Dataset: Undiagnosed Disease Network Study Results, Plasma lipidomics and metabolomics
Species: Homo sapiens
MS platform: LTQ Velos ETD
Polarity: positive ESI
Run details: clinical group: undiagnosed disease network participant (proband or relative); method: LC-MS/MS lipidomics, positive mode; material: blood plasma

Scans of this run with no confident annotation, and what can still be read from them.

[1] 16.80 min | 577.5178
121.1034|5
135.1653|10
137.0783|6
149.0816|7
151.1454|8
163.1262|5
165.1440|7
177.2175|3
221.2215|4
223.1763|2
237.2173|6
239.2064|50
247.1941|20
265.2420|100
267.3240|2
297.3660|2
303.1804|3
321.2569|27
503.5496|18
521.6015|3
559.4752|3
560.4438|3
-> Composition C37H69O4+; not identified further. A better scan would help confirm this. Much of the strong signal is not assigned to this ion.

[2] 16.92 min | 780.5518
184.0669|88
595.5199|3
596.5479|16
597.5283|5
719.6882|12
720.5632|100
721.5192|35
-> Best ion formula, uncertain: C44H79NO8P+. A better scan would help confirm this.

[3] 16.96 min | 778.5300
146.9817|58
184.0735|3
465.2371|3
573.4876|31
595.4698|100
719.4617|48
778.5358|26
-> Best ion formula, uncertain: C42H78NNaO8P+. Class: Glycerophospholipids.
Peak assignments: 778.5358 C42H78NNaO8P+ (precursor); 719.4617 C39H69NaO8P+ (loss of C3H9N); 573.4876 C37H65O4+; 146.9817 C2H5NaO4P+

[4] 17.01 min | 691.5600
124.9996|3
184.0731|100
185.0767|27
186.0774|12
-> Likely inorganic or metal-containing ion. A better scan would help confirm this.

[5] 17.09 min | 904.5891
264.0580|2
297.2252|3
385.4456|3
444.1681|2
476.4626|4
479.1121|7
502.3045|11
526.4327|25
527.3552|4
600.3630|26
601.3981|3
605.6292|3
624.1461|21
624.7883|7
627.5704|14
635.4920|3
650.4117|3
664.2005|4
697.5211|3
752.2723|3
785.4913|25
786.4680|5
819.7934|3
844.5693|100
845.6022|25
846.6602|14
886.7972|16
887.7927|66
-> Best ion formula, uncertain: C47H87NO13P+. A better scan would help confirm this.

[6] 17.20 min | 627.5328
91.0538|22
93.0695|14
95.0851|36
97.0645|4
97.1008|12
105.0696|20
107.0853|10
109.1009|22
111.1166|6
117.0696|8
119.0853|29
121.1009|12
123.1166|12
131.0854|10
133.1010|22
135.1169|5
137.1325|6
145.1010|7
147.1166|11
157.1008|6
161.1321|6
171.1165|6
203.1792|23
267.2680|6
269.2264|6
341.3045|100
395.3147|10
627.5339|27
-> Best ion formula, uncertain: C41H71O4+.
Peak assignments: 627.5339 C41H71O4+ (precursor); 395.3147 C24H43O4+; 341.3045 C21H41O3+; 269.2264 C20H29+; 267.2680 C18H35O+; 203.1792 C15H23+; 171.1165 C13H15+; 161.1321 C12H17+; 157.1008 C12H13+; 147.1166 C11H15+; 145.1010 C11H13+; 137.1325 C10H17+; 135.1169 C10H15+; 133.1010 C10H13+; 131.0854 C10H11+; 123.1166 C9H15+; 121.1009 C9H13+; 119.0853 C9H11+; 117.0696 C9H9+; 111.1166 C8H15+; 109.1009 C8H13+; 107.0853 C8H11+; 105.0696 C8H9+; 97.1008 C7H13+; 97.0645 C6H9O+; 95.0851 C7H11+; 93.0695 C7H9+; 91.0538 C7H7+

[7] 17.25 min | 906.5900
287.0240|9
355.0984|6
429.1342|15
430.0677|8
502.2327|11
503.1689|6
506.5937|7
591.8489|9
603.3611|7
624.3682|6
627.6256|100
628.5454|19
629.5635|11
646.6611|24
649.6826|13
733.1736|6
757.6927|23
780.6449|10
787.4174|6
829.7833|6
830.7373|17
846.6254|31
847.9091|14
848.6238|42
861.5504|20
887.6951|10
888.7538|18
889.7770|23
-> Best ion formula, uncertain: C47H87NO13P+. The selected precursor is its M+2 isotope peak.

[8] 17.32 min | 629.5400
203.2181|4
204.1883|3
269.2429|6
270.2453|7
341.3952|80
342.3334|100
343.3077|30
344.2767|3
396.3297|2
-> Best ion formula, uncertain: C41H71O4+. The selected precursor is its M+2 isotope peak.

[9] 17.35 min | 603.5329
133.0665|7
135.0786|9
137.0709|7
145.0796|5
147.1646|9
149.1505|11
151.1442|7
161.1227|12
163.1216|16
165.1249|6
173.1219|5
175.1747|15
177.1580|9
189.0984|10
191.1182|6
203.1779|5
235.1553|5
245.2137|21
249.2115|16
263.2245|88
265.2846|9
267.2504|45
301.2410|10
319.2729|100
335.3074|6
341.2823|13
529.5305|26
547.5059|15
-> Best ion formula, uncertain: C39H71O4+. A better scan would help confirm this.

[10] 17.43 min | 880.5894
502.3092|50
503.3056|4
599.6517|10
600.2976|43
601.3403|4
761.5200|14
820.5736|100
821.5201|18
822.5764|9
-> Best ion formula, uncertain: C45H87NO13P+. A better scan would help confirm this.

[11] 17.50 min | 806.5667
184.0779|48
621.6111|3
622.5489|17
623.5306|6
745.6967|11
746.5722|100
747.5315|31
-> Best ion formula, uncertain: C46H81NO8P+.

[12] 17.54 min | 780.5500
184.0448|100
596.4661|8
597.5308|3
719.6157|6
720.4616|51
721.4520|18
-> Best ion formula, uncertain: C44H79NO8P+.

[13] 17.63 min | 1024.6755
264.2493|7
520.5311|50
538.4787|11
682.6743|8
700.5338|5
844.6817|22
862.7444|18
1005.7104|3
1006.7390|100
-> Best ion formula, uncertain: C52H98NO18+. A better scan would help confirm this. Much of the strong signal is not assigned to this ion.

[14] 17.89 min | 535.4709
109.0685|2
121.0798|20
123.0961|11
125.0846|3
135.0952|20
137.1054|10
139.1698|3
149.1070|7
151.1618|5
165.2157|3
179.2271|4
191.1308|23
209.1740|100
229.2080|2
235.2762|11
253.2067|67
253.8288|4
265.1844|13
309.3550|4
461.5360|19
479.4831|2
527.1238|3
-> Composition C34H63O4+; not identified further. A better scan would help confirm this.

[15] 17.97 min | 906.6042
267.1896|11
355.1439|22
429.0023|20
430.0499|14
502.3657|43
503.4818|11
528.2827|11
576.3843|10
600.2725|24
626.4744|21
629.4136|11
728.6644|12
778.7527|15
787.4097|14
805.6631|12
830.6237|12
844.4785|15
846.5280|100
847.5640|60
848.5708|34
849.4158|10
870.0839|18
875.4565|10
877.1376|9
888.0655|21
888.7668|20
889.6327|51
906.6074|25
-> Best ion formula, uncertain: C47H89NO13P+. This ion alone may not settle the call.

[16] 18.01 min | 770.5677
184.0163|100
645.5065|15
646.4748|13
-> Best ion formula, uncertain: C43H81NO8P+.
Peak assignments: 184.0163 C7H7NO3P+

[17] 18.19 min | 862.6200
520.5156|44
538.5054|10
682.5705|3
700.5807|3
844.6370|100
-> Composition C46H88NO13+; not identified further. A better scan would help confirm this. Much of the strong signal is not assigned to this ion.

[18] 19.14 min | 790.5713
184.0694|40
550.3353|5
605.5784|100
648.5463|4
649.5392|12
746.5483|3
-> Best ion formula, uncertain: C46H81NO7P+. A better scan would help confirm this.

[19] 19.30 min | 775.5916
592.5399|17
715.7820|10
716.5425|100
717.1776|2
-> Best ion formula, uncertain: C42H84N2O8P+. A better scan would help confirm this.
Peak assignments: 592.5399 C34H75NO4P+
